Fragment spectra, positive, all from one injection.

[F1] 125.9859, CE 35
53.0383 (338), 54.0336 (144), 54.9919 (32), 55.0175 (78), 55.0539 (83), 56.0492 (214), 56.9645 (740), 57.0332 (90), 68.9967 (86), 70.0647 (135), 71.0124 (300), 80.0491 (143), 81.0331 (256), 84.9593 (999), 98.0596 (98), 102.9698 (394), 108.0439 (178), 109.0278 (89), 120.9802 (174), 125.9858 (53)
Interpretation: Reads as calcium adduct ion (CaC3H4NO2+). The spectrum may be mixed. It comes off at 665 s.

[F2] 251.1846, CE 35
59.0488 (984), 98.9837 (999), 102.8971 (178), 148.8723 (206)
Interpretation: Tentative composition C12H27O5+. A better scan would help confirm this. Some main peaks are unassigned, so the spectrum may be mixed. It comes off at 663 s.

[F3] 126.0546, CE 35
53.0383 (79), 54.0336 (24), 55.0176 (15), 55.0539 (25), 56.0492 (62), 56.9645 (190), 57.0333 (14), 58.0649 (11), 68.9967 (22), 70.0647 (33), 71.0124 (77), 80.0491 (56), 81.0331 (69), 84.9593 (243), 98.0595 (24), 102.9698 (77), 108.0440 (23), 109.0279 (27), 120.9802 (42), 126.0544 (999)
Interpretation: Ion C6H8NO2+, likely [M+H]+ of C6H7NO2; structure open. It comes off at 664 s.

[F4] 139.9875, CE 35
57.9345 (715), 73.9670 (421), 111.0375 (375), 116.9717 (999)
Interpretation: Reads as inorganic or metal-containing ion. It comes off at 664 s.

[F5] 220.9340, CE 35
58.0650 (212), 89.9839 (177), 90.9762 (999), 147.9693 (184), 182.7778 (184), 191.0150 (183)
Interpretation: Reads as inorganic or metal-containing ion. It comes off at 663 s.

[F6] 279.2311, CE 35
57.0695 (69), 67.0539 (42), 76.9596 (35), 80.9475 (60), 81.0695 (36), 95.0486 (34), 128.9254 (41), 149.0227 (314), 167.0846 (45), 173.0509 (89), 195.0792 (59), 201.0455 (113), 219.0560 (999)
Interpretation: Composition C18H31O2+; not identified further. Another ion of the same compound would help confirm this. Some main peaks are unassigned, so the spectrum may be mixed. The spectrum may be mixed. It comes off at 665 s.

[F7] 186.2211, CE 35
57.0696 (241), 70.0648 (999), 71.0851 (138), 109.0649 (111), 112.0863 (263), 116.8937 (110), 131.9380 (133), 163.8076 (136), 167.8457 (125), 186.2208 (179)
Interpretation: Composition C12H28N+; not identified further. A better scan would help confirm this. The spectrum may be mixed. It comes off at 663 s.

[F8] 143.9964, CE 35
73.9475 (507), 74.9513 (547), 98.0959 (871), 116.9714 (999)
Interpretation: Reads as inorganic or metal-containing ion. It comes off at 662 s.

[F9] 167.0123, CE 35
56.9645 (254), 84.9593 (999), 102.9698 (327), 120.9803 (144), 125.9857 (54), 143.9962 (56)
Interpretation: Reads as calcium adduct ion (CaC5H7N2O2+). It comes off at 662 s.

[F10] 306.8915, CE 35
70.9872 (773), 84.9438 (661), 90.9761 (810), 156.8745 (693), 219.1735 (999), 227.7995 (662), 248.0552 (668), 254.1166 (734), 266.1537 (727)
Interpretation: Reads as inorganic or metal-containing ion. A better scan would help confirm this. It comes off at 665 s.

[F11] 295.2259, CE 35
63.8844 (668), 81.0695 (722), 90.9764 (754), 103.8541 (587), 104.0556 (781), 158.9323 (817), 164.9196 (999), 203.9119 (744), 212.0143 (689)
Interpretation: Composition C18H31O3+; not identified further. A better scan would help confirm this. Some main peaks are unassigned, so the spectrum may be mixed. It comes off at 664 s.

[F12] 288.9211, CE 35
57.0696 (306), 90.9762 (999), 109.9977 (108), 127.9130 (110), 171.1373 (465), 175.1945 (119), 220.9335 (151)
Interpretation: No annotation. It comes off at 662 s.

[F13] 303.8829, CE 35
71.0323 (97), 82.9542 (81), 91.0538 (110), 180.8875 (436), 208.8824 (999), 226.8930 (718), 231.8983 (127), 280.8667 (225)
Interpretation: Reads as inorganic or metal-containing ion. It comes off at 662 s.

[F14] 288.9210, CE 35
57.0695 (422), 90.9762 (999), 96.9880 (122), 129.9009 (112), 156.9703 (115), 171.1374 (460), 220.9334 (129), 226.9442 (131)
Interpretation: No annotation. It comes off at 665 s.

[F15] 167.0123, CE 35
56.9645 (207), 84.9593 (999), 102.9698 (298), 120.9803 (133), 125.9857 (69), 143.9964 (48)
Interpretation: Reads as calcium adduct ion (CaC5H7N2O2+). It comes off at 665 s.

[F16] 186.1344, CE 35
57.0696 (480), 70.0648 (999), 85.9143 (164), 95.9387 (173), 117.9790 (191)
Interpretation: Not annotated. The spectrum may be mixed. It comes off at 665 s.

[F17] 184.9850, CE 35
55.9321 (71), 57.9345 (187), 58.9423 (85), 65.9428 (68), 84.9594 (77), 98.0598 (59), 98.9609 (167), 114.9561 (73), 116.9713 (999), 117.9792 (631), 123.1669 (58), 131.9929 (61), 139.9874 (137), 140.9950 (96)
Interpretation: Reads as inorganic or metal-containing ion. It comes off at 666 s.

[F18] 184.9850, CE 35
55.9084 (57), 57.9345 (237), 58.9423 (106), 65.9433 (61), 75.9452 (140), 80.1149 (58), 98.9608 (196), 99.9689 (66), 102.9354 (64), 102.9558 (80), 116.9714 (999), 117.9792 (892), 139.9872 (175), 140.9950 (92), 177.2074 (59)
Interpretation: Reads as inorganic or metal-containing ion. It comes off at 662 s.

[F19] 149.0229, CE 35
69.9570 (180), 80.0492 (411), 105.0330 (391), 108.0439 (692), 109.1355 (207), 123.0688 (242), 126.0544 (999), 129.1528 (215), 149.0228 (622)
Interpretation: Composition C8H5O3+; not identified further. A better scan would help confirm this. Some main peaks are unassigned, so the spectrum may be mixed. The spectrum may be mixed. It comes off at 664 s.

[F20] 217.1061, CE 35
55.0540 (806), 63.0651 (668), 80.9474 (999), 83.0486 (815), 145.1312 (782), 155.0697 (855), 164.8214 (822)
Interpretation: Tentative composition C10H17O5+. A better scan would help confirm this. It comes off at 663 s.

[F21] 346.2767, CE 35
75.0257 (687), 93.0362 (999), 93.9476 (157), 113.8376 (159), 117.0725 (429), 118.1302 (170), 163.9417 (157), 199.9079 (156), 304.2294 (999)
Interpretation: Tentative formulas, best first: C19H40NO2S+ 0.17. Losses from the precursor: C3H6 to 304.2294. It comes off at 663 s.

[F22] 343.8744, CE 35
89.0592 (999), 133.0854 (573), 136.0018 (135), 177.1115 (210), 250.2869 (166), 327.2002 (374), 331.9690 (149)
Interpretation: No confident match or formula. The spectrum may be mixed. It comes off at 664 s.

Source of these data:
Organism: Homo sapiens
Mass spectrometer: Obitrap ID-X Tribrid
Sample: method: HILIC, positive ESI, metabolomics; decomposition stage: Fresh; material: tibial bone; time: 2-10 days (fresh, pre-placement); clinical group: deceased body donor
Data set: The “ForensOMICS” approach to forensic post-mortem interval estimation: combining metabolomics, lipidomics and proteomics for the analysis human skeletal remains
